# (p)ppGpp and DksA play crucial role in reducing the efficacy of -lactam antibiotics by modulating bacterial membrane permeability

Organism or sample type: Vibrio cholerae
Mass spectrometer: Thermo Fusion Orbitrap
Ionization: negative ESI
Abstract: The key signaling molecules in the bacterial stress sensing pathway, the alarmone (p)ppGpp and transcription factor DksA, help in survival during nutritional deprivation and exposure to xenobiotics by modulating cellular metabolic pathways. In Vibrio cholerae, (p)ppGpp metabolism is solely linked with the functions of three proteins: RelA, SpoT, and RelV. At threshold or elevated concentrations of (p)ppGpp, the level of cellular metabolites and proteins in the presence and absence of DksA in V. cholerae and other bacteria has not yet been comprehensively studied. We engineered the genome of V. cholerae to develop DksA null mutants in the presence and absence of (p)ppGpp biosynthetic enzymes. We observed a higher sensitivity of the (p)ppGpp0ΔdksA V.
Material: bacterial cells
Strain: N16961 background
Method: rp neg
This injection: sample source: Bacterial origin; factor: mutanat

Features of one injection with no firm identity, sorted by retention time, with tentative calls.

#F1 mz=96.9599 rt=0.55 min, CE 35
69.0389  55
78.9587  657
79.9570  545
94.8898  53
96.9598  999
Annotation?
Likely inorganic or metal-containing ion. (p = 0.65)

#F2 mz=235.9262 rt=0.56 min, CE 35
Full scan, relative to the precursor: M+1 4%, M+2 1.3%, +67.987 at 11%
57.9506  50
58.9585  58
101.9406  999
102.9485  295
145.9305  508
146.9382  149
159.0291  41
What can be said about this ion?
Likely inorganic or metal-containing ion. (p = 0.80)

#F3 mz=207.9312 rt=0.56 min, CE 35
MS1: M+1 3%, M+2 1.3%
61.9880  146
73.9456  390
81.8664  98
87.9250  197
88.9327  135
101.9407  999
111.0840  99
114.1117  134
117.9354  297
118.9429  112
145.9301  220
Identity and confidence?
Likely inorganic or metal-containing ion. (p = 0.80)

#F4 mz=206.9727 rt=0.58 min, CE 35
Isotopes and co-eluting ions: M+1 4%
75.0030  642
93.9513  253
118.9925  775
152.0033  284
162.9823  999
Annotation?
Likely inorganic or metal-containing ion. A better scan would help confirm this. (p = 0.78)

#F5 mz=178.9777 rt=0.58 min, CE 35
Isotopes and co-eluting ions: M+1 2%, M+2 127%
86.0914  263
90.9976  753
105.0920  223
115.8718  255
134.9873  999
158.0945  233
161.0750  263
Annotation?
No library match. Formula: undetermined. Neutral losses: CO2 to 134.9873.

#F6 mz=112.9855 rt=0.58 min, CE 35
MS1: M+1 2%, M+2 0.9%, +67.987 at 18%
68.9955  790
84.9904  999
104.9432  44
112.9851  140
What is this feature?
Best ion formula, uncertain: C2F3O2-. (p = 0.52).
Ranked candidates for C2HF3O2 [M-H]-: Trifluoroacetic acid, O=C(O)C(F)(F)F (26%) | not listed (74%)

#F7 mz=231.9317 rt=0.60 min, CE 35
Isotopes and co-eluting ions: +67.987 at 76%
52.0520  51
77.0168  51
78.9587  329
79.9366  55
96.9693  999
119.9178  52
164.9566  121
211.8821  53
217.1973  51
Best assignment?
Likely inorganic or metal-containing ion. A better scan would help confirm this. (p = 0.78)

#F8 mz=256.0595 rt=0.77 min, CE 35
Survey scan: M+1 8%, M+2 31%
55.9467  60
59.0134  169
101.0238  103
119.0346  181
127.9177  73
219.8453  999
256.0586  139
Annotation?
Best ion formula, uncertain: C8H15ClNO6-. Some main peaks are unassigned, so the spectrum may be mixed.

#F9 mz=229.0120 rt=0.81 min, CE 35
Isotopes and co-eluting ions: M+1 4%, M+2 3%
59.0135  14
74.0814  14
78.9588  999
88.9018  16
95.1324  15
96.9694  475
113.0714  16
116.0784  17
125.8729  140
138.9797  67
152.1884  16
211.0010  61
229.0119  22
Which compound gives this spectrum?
Tentatively Ribose-5-phosphate, O=CC(O)C(O)C(O)COP(=O)(O)O (C5H11O8P, [M-H]-). (p = 0.58).
Ranked candidates for C5H11O8P [M-H]-: Ribose-5-phosphate, O=CC(O)C(O)C(O)COP(=O)(O)O (58%) | Ribose 5-phosphate, O=P(O)(O)OCC1OC(O)C(O)C1O (8%) | not listed (34%)

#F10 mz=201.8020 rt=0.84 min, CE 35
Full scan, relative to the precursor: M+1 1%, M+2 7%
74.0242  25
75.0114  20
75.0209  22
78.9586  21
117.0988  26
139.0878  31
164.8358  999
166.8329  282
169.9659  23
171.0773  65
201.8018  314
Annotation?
Likely inorganic or metal-containing ion. (p = 0.80)

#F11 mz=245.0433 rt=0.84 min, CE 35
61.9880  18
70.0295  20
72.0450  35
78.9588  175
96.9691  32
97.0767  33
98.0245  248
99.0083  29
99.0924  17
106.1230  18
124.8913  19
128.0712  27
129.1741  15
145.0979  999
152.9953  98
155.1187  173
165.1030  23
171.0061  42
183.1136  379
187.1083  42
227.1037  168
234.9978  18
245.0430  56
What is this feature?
Likely formula C6H15O8P ([M-H]-, ion C6H14O8P-). Some main peaks are unassigned, so the spectrum may be mixed. The spectrum may be mixed.

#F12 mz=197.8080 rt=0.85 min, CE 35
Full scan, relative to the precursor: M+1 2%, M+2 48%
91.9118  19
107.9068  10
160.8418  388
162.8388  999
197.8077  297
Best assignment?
Likely inorganic or metal-containing ion. (p = 0.80)

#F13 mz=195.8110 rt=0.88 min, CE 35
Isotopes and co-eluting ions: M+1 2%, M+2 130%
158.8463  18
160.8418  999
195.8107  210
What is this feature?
Likely inorganic or metal-containing ion. (p = 0.80)

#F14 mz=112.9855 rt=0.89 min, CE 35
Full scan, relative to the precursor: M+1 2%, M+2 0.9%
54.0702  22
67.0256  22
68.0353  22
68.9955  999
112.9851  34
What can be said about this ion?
Tentatively Trifluoroacetic acid, O=C(O)C(F)(F)F (C2HF3O2, [M-H]-). (p = 0.51).
Ranked candidates for C2HF3O2 [M-H]-: Trifluoroacetic acid, O=C(O)C(F)(F)F (51%) | not listed (49%)

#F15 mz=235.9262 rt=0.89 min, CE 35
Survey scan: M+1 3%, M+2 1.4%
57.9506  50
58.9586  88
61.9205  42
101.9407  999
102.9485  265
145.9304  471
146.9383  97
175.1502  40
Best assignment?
Likely inorganic or metal-containing ion. (p = 0.80)

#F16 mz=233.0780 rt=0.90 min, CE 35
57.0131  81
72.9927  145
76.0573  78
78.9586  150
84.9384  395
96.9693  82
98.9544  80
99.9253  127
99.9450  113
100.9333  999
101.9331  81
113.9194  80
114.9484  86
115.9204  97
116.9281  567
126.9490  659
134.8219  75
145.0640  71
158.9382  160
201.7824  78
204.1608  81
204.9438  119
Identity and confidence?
Likely inorganic or metal-containing ion. (p = 0.80) The spectrum may be mixed.

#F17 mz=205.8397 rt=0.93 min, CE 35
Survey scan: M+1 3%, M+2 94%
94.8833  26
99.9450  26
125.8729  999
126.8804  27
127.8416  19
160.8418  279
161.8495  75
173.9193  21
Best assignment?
Likely inorganic or metal-containing ion. (p = 0.80)

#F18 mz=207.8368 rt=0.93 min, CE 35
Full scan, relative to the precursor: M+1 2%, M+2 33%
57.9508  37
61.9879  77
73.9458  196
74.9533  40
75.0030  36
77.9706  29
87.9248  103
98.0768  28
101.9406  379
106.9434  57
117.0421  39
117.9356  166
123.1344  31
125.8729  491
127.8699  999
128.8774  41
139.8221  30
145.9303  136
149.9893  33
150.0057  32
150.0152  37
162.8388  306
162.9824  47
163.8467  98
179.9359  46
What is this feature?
Likely inorganic or metal-containing ion. (p = 0.80)

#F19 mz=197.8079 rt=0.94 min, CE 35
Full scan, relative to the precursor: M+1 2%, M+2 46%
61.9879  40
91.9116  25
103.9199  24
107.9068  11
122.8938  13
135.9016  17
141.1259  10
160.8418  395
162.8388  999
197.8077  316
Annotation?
Likely inorganic or metal-containing ion. A better scan would help confirm this. (p = 0.71)
